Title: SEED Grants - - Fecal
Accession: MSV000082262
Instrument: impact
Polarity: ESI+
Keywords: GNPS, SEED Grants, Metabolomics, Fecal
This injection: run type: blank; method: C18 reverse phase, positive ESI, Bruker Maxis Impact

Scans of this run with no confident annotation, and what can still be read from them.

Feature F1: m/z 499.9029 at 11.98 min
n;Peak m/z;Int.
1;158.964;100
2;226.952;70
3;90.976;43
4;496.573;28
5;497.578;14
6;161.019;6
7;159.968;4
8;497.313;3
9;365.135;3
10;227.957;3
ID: Reads as inorganic or metal-containing ion.

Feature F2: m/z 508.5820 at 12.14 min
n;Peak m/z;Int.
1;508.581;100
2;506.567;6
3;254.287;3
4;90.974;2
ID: Composition C35H74N+; not identified further.

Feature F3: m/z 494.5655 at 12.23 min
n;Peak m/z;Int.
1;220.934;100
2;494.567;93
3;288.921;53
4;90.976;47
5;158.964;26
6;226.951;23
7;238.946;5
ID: Reads as inorganic or metal-containing ion.

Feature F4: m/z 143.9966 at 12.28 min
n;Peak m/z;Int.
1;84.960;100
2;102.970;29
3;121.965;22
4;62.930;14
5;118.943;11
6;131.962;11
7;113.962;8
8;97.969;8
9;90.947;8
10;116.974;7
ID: Reads as inorganic or metal-containing ion.

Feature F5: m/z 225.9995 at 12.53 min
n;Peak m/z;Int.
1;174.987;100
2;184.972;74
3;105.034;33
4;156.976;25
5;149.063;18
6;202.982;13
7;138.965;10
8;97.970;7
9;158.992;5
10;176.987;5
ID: Reads as inorganic or metal-containing ion.
